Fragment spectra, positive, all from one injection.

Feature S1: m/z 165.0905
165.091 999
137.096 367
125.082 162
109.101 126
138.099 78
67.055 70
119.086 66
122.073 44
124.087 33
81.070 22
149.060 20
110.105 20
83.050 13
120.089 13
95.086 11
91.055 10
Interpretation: Fragments with one fitting formula: 137.096 C9H13O+, 124.087 C6H10N3+, 119.086 C9H11+, 109.101 C8H13+, 81.070 C6H9+, 67.055 C5H7+. Retention time: 9.6 min.

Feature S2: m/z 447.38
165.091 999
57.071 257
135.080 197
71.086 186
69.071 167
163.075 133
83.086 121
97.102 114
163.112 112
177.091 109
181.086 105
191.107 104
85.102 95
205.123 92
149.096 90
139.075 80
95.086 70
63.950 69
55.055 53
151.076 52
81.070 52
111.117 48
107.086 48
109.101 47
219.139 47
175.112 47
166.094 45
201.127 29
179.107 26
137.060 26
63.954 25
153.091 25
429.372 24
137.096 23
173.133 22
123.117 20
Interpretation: Fragments with one fitting formula: 163.112 C11H15O+, 149.096 C10H13O+, 135.080 C9H11O+, 97.102 C7H13+, 95.086 C7H11+, 85.102 C6H13+, 83.086 C6H11+, 81.070 C6H9+, 71.086 C5H11+, 69.071 C5H9+, 57.071 C4H9+. Retention time: 9.6 min.

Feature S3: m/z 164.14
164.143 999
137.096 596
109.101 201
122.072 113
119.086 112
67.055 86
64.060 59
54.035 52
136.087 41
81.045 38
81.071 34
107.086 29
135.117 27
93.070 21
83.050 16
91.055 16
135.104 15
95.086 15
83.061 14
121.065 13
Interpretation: Unknown. Retention time: 9.6 min.

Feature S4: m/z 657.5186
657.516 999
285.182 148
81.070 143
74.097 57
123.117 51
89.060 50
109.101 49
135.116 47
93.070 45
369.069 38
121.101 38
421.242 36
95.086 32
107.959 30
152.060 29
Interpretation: Fragments with one fitting formula: 123.117 C9H15+, 109.101 C8H13+, 95.086 C7H11+, 93.070 C7H9+, 89.060 C4H9O2+, 81.070 C6H9+, 74.097 C4H12N+. Possible markers: 89.060 (polyethylene glycol unit). Retention time: 9.7 min.

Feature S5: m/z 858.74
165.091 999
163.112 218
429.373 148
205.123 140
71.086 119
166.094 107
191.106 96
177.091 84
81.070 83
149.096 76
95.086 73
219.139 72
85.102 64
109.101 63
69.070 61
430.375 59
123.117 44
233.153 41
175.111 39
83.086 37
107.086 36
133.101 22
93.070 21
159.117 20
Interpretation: Fragments with one fitting formula: 109.101 C8H13+, 95.086 C7H11+, 85.102 C6H13+, 81.070 C6H9+, 71.086 C5H11+, 69.070 C5H9+. Retention time: 9.6 min.

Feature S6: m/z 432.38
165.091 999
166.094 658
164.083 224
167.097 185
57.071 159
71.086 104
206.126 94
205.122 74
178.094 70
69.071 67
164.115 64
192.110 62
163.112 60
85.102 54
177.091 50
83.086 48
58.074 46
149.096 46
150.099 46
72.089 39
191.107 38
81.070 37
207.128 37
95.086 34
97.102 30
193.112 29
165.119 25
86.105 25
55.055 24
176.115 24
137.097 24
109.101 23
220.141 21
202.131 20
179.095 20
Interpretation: Fragments with one fitting formula: 163.112 C11H15O+, 85.102 C6H13+, 71.086 C5H11+, 69.071 C5H9+, 57.071 C4H9+. Retention time: 9.6 min.

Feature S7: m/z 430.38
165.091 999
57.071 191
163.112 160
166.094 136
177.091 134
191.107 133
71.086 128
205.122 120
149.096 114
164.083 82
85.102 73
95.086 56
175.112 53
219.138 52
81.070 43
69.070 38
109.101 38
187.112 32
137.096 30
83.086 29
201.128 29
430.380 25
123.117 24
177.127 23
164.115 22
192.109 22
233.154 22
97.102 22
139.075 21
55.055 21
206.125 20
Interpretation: Fragments with one fitting formula: 163.112 C11H15O+, 149.096 C10H13O+, 95.086 C7H11+, 85.102 C6H13+, 71.086 C5H11+, 57.071 C4H9+. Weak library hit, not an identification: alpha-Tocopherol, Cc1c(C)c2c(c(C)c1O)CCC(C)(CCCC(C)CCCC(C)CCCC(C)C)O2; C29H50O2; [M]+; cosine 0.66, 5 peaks. Retention time: 9.6 min.

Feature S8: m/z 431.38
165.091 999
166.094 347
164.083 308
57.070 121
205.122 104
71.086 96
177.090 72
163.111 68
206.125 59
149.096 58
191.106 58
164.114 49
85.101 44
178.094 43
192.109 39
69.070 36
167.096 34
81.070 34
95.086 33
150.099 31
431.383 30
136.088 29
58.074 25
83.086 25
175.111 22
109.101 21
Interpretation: Fragments with one fitting formula: 71.086 C5H11+, 57.070 C4H9+. Retention time: 9.7 min.

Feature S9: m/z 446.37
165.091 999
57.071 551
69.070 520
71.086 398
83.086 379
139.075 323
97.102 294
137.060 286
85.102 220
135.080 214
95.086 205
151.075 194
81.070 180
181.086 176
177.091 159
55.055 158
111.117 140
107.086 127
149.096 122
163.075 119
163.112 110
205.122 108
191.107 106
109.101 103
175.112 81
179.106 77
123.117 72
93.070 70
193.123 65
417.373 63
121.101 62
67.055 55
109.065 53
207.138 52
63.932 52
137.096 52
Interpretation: Tentative composition C29H49O3+. What was isolated is the M+1 isotope of that ion. Retention time: 9.6 min.

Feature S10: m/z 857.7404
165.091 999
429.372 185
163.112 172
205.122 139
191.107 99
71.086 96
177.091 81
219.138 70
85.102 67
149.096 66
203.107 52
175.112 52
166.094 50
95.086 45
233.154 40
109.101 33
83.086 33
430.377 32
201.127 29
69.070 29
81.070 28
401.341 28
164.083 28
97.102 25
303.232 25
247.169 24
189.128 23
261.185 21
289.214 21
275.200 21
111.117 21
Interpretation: Fragments with one fitting formula: 149.096 C10H13O+, 85.102 C6H13+, 71.086 C5H11+. Retention time: 9.6 min.

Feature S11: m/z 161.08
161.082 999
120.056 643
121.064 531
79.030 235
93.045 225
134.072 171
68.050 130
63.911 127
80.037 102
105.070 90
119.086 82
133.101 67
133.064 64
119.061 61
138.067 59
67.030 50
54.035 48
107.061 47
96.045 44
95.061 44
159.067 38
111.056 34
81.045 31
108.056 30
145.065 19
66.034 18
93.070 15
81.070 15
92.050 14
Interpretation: Fragments with one fitting formula: 107.061 C6H7N2+, 96.045 C5H6NO+, 95.061 C5H7N2+, 93.045 C5H5N2+, 79.030 C4H3N2+, 68.050 C4H6N+, 67.030 C3H3N2+, 54.035 C3H4N+. Retention time: 9.6 min.

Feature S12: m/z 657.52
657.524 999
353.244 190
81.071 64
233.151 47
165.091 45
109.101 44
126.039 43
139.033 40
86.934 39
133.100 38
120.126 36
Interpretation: Fragments with one fitting formula: 109.101 C8H13+, 81.071 C6H9+. Retention time: 9.6 min.

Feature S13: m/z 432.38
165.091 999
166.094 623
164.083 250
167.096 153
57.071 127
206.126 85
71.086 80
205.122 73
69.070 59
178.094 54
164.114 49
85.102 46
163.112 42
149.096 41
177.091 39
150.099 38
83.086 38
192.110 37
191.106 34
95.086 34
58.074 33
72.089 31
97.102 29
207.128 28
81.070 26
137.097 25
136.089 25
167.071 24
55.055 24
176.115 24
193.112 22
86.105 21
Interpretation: Fragments with one fitting formula: 71.086 C5H11+, 69.070 C5H9+, 57.071 C4H9+. Retention time: 9.6 min.

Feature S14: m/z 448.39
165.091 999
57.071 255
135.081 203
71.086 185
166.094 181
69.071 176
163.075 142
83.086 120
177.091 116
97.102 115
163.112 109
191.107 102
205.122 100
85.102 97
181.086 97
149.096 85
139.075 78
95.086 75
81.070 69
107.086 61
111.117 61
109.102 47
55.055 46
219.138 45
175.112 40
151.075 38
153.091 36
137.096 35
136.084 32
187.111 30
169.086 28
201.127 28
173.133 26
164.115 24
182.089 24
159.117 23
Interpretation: Fragments with one fitting formula: 163.112 C11H15O+, 149.096 C10H13O+, 135.081 C9H11O+, 111.117 C8H15+, 107.086 C8H11+, 97.102 C7H13+, 95.086 C7H11+, 85.102 C6H13+, 83.086 C6H11+, 81.070 C6H9+, 71.086 C5H11+, 69.071 C5H9+, 57.071 C4H9+. Retention time: 9.6 min.

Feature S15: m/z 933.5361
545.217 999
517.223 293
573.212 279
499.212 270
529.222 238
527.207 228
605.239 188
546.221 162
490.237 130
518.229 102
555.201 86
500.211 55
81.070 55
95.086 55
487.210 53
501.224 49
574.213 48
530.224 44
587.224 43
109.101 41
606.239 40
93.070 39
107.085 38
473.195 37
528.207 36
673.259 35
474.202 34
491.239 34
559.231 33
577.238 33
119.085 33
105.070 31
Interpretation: Fragments with one fitting formula: 95.086 C7H11+, 81.070 C6H9+. Retention time: 9.7 min.

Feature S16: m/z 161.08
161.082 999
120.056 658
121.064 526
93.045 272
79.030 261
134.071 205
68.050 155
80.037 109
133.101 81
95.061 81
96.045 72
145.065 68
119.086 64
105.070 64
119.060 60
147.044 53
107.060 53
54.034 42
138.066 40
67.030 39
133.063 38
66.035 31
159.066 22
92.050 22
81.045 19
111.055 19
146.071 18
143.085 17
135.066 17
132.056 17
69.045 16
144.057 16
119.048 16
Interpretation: Fragments with one fitting formula: 107.060 C6H7N2+, 96.045 C5H6NO+, 95.061 C5H7N2+, 93.045 C5H5N2+, 79.030 C4H3N2+, 68.050 C4H6N+, 67.030 C3H3N2+, 54.034 C3H4N+. Retention time: 9.6 min.

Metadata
Organism: Euphorbiaceae
Acquired on: Q-Exactive Plus
Preparation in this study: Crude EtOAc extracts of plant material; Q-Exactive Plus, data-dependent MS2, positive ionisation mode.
Material: plant crude extract
Extract: ethyl acetate
Setting: New Caledonia
Method: Q-Exactive Plus, ddMS2, positive mode
Data set: New Caledonian Euphorbiaceae part1
Tags: euphorbiaceae, new-caledonia
